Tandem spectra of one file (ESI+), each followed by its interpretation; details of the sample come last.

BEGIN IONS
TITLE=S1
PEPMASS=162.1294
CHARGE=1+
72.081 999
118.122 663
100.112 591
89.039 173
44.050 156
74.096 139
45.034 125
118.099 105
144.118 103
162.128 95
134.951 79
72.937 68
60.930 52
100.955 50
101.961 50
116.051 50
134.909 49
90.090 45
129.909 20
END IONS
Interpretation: Precursor loses H2O to 144.118. By mass alone: 100.112 C6H14N+, 89.039 C7H5+, 74.096 C4H12N+, 44.050 C2H6N+. No formula scored well. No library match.

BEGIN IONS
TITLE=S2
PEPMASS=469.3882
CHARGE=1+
415.355 999 C28H47O2+ (3 H2O lost)
291.231 662
85.028 458 C4H5O2+
416.360 393
433.367 318 C28H49O3+ (2 H2O lost)
349.347 295 C24H45O+
121.100 267 C9H13+
246.156 262
397.343 219
245.225 216 C18H29+
331.336 195 C24H43+
69.071 193
83.086 190 C6H11+
195.174 188 C13H23O+
109.100 182
103.038 177 C4H7O3+
135.116 169 C10H15+
81.069 163 C6H9+
97.099 161
151.111 150 C10H15O+
167.142 144 C11H19O+
71.085 134 C5H11+
END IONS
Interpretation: Tentative composition C28H53O5+. (p = 0.57).

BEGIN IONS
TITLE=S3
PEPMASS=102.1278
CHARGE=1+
58.066 999 C3H8N+ (C3H8 lost)
46.066 500 C2H8N+ (C4H8 lost)
102.127 378 precursor
74.097 336 C4H12N+ (C2H4 lost)
46.030 166
72.937 155
72.081 123 C4H10N+ (C2H6 lost)
57.070 116 C4H9+ (C2H7N lost)
44.050 73 C2H6N+ (C4H10 lost)
73.938 61
84.938 59
44.992 46
73.083 39
83.930 35
74.060 35
41.039 21
END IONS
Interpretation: Likely Triethylamine, CCN(CC)CC (C6H15N, [M+H]+). (p = 0.79).
Possible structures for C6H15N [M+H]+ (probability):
Triethylamine, CCN(CC)CC (0.79)
none of these (0.21)

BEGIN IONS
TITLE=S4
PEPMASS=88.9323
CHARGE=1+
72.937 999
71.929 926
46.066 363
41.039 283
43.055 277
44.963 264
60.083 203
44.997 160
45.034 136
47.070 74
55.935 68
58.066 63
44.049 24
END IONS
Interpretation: Likely iron adduct ion: FeHO2+. (p = 0.97).

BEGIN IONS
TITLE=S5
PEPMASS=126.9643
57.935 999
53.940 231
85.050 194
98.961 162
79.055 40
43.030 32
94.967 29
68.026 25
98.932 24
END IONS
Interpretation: Reads as inorganic or metal-containing ion. (p = 0.80).

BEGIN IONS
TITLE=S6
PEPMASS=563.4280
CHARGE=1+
563.427 999 precursor
339.249 761 C18H36NaO4+
340.252 90
247.165 58 C14H24NaO2+
END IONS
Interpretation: Tentative composition C32H60NaO6+. (p = 0.59).

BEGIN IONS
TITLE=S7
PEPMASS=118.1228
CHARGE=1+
59.073 999
44.050 891 C2H6N+ (C4H10O lost)
58.065 839 C3H8N+ (C3H8O lost)
100.112 750 C6H14N+ (H2O lost)
72.081 667 C4H10N+ (C2H6O lost)
45.034 326 C2H5O+ (C4H11N lost)
74.097 248 C4H12N+ (C2H4O lost)
118.122 222 precursor
46.066 69 C2H8N+ (C4H8O lost)
55.934 44
70.065 39
72.937 35
76.932 24
90.092 23
102.055 21
END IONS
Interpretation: Likely N,N-Diethylethanolamine, CCN(CC)CCO (C6H15NO, [M+H]+). Class: Organonitrogen compounds. (p = 0.80).
Possible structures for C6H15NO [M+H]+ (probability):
N,N-Diethylethanolamine, CCN(CC)CCO (0.80)
none of these (0.20)

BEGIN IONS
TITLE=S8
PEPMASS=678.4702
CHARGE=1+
184.073 999 C5H15NO4P+
678.468 775 precursor
86.096 37
END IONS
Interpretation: Tentative composition C35H69NO9P+. (p = 0.71).

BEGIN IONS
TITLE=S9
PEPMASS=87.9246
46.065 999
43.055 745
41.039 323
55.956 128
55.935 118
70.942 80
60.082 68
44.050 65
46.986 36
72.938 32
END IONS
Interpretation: No formula scored well. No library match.

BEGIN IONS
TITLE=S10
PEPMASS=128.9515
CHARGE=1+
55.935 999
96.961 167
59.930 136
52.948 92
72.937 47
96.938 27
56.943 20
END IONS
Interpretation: Reads as inorganic or metal-containing ion. (p = 0.80).

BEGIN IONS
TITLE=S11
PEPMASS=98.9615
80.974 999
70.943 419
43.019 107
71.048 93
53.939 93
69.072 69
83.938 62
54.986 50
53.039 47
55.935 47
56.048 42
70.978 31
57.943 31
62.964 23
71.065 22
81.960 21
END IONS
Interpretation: Reads as inorganic or metal-containing ion. (p = 0.80).

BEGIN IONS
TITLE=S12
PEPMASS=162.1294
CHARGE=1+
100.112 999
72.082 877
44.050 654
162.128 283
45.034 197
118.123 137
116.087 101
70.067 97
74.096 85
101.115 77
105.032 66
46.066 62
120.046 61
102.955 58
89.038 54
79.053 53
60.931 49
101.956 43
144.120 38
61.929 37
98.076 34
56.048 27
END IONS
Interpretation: Precursor loses C2H6O to 116.087. By mass alone: 100.112 C6H14N+, 89.038 C7H5+, 74.096 C4H12N+, 44.050 C2H6N+. No formula scored well. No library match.

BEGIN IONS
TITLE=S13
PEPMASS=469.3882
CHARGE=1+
415.355 999 C28H47O2+ (3 H2O lost)
433.368 505 C28H49O3+ (2 H2O lost)
397.344 264 C28H45O+ (H8O4 lost)
291.230 166
85.028 155 C4H5O2+
97.101 145 C7H13+
434.370 140
57.071 134 C4H9+
416.358 116
81.069 97
133.101 94 C10H13+
83.086 92 C6H11+
95.085 87 C7H11+
349.347 85 C24H45O+
163.147 68 C12H19+
245.223 67
71.086 64 C5H11+
405.370 62 C27H49O2+ (CH2O2 + H2O lost)
121.101 59 C9H13+
263.231 59
111.116 58 C8H15+
201.125 58
END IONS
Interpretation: Tentative composition C28H53O5+. (p = 0.65).
Possible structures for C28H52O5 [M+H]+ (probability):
CCCCCCCC(O)CCCCCCC(C(=O)O)C(O)CCC1(O)CCC2(CCCC2)C1 (0.07)
CCCCCCCC(O)C=CC=C(CCCCC(CCC(=O)O)CCC(C)C)CC(O)CO (in silico) (0.04)
11-oxooctacosanedioic acid, O=C(O)CCCCCCCCCCCCCCCCC(=O)CCCCCCCCCC(=O)O (0.03)
none of these (0.86)

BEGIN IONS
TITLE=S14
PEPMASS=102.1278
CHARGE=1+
74.097 999 C4H12N+ (C2H4 lost)
58.065 849 C3H8N+ (C3H8 lost)
102.128 765 precursor
46.065 397 C2H8N+ (C4H8 lost)
73.937 227
46.030 182
72.081 169 C4H10N+ (C2H6 lost)
57.936 148
74.060 95
56.050 93
73.952 82
44.050 78
60.044 70
74.939 41
72.937 37
END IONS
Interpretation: Likely Triethylamine, CCN(CC)CC (C6H15N, [M+H]+). Class: Organonitrogen compounds. (p = 0.79).
Possible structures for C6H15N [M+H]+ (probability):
Triethylamine, CCN(CC)CC (0.79)
none of these (0.21)

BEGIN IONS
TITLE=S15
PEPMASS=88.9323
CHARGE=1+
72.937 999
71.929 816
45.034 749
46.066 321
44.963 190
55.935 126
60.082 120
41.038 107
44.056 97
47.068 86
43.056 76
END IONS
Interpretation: Likely iron adduct ion: FeHO2+. (p = 0.97).

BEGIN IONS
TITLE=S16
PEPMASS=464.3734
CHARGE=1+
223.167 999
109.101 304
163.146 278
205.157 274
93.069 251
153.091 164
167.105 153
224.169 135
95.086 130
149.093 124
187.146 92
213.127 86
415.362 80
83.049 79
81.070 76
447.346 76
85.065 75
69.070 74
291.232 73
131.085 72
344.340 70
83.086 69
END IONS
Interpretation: Tentative composition C28H50NO4+. Much of the strong signal is not assigned to this ion.

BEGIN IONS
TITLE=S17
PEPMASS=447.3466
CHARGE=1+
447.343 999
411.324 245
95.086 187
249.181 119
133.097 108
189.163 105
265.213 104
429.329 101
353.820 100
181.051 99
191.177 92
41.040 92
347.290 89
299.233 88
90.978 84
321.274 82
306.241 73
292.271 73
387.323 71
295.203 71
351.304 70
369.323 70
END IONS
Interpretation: Tentative composition C28H47O4+.

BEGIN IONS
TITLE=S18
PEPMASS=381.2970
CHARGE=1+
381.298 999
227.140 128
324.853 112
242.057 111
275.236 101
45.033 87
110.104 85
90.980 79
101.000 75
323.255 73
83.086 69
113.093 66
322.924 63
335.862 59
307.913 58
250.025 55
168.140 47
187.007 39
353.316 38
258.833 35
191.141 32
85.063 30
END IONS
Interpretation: By mass alone: 83.086 C6H11+, 45.033 C2H5O+. No formula scored well. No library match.

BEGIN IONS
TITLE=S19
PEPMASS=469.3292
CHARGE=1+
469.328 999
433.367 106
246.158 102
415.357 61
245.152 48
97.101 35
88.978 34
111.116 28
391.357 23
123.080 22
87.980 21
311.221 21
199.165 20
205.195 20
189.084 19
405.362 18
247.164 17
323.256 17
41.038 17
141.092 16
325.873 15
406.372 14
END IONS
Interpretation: By mass alone: 111.116 C8H15+, 97.101 C7H13+, 41.038 C3H5+. No formula scored well. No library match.

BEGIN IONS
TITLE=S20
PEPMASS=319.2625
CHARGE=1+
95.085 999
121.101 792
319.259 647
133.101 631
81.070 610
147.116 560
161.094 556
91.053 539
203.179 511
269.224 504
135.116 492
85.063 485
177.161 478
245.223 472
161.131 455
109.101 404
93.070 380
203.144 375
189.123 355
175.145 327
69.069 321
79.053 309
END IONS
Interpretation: Formula candidates: C21H35O2+ 0.55. Top candidate: [M+H]+ of C21H34O2. If C21H35O2+: fragment formulas: 203.179 C15H23+, 161.131 C12H17+, 147.116 C11H15+, 135.116 C10H15+, 133.101 C10H13+, 121.101 C9H13+, 109.101 C8H13+, 95.085 C7H11+, 93.070 C7H9+, 81.070 C6H9+, 79.053 C6H7+, 69.069 C5H9+. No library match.

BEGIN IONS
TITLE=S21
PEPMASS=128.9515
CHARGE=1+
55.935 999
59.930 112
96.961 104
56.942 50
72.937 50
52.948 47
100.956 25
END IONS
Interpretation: Reads as inorganic or metal-containing ion. (p = 0.80).

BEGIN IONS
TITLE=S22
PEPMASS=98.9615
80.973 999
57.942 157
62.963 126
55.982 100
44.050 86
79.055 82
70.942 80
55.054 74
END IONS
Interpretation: Reads as inorganic or metal-containing ion. (p = 0.80).

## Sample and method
Organism or sample type: Homo sapiens
Acquired on: 6545 Q-TOF LC/MS
Dataset: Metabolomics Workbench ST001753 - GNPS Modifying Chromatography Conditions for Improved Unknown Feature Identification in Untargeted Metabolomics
